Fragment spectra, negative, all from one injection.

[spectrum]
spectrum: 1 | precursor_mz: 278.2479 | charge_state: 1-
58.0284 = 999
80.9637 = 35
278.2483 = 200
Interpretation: Best ion formula, uncertain: C18H32NO-. Retention 139 s. Collision energy 35.

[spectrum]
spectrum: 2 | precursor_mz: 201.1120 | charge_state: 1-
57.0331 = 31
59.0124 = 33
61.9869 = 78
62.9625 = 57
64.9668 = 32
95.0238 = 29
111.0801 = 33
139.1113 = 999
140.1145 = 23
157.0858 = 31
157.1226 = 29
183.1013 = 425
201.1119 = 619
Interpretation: Best ion formula, uncertain: C10H17O4-. This spectrum alone may not be enough to confirm it. Retention 291 s. Collision energy 35.

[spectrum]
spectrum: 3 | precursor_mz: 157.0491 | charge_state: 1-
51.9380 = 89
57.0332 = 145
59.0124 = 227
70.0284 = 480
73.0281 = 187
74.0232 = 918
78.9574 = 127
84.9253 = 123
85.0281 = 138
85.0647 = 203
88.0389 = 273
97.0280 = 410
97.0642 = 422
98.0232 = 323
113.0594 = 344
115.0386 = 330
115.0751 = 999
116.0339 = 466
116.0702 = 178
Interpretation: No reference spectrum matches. No confident formula. Neutral losses: C2H2O to 115.0386, CO2 to 113.0594, C2H4O2 to 97.0280. Retention 216 s. Collision energy 35.

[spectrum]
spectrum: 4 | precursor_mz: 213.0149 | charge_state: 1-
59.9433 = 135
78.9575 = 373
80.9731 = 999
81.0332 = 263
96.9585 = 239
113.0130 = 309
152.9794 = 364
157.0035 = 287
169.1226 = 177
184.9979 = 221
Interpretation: Reads as inorganic or metal-containing ion. Confidence 0.80. The spectrum may be mixed. Retention 520 s. Collision energy 35.

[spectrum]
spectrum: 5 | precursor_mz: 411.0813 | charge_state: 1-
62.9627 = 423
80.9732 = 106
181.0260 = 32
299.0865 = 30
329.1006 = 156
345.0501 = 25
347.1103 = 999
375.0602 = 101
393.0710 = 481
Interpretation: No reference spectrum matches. No confident formula. Neutral losses: H2O to 393.0710, 2 H2O to 375.0602. Retention 411 s. Collision energy 35.

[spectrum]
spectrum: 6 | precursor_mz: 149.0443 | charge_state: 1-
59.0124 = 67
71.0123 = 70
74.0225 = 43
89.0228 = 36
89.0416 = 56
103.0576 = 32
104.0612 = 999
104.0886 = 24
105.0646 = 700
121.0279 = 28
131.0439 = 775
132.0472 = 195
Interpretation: Best ion formula, uncertain: C5H9O5-. Another ion of the same compound would help confirm this. Some main peaks are unassigned, so the spectrum may be mixed. The spectrum may be mixed. Retention 462 s. Collision energy 35.

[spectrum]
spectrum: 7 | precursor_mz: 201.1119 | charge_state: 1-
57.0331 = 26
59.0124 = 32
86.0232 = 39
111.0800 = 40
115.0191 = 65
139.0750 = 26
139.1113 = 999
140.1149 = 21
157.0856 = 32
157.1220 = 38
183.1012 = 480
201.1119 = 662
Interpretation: Best ion formula, uncertain: C10H17O4-. This spectrum alone may not be enough to confirm it. Retention 263 s. Collision energy 35.

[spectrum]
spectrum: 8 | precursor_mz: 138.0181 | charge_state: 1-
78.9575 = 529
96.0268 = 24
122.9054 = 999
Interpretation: Reads as inorganic or metal-containing ion. Confidence 0.65. Retention 549 s. Collision energy 35.

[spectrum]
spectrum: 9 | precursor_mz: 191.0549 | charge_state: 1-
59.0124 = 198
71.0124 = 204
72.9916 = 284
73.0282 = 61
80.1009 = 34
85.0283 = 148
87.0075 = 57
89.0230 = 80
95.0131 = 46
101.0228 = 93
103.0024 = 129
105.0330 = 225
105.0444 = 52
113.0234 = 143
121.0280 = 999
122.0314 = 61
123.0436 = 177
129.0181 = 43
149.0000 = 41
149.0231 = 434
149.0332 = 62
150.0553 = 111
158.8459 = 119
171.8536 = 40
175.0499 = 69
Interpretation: Best ion formula, uncertain: C7H11O6-. Some main peaks are unassigned, so the spectrum may be mixed. Retention 447 s. Collision energy 35.

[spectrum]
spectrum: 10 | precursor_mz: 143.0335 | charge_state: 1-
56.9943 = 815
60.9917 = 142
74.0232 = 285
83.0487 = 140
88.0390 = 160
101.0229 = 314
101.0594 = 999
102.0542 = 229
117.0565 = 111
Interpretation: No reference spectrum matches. No confident formula. Neutral losses: C2H2O to 101.0229. The spectrum may be mixed. Retention 350 s. Collision energy 35.

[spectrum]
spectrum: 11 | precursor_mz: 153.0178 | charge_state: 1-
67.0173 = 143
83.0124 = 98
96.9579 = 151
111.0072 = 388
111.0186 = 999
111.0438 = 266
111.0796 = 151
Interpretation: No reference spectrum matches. No confident formula. Neutral losses: C2H2O to 111.0072, C3H2O3 to 67.0173. Retention 209 s. Collision energy 35.

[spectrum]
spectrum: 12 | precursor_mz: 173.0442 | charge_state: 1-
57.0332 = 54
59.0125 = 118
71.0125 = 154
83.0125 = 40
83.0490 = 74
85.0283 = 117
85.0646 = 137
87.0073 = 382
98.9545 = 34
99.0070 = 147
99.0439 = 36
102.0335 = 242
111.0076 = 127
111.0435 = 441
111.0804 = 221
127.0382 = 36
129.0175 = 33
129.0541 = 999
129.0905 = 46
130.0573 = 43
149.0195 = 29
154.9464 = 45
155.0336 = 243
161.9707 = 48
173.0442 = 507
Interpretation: Best ion formula, uncertain: C7H9O5-. This spectrum alone may not be enough to confirm it. Retention 447 s. Collision energy 35.

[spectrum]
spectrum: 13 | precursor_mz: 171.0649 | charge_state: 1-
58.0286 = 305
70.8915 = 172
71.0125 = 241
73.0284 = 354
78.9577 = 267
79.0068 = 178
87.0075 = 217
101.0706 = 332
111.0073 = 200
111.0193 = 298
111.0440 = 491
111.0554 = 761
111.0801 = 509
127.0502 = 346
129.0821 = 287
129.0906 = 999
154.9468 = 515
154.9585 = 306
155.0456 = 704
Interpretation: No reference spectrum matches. No confident formula. Neutral losses: C2H4O2 to 111.0440. By mass alone: 155.0456 C6H7N2O3-, 111.0193 C4H3N2O2-. Retention 341 s. Collision energy 35.

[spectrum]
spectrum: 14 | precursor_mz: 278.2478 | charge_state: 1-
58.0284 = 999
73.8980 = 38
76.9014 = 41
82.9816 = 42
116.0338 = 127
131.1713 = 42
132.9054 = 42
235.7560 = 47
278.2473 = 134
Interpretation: Best ion formula, uncertain: C18H32NO-. Retention 190 s. Collision energy 35.

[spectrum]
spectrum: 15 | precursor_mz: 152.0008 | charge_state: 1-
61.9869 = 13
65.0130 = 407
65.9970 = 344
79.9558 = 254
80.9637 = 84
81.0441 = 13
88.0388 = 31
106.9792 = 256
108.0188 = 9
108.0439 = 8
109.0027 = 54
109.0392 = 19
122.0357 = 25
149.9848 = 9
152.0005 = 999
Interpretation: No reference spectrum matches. No confident formula. Neutral losses: CH3NO to 106.9792. The spectrum may be mixed. Retention 275 s. Collision energy 35.

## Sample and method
Source: Mus musculus
Instrument: Thermo Q Exactive Orbitrap
Run details: time: embryonic day 10; genotype: Akita diabetic dam; treatment: 13C-glucose infusion of dam for 3 hours; health: diabetic pregnancy (hyperglycemic); material: fetal heart; chromatography: HILIC; SeQuant ZIC-HILIC (150 x 2.1mm,5um)
Project: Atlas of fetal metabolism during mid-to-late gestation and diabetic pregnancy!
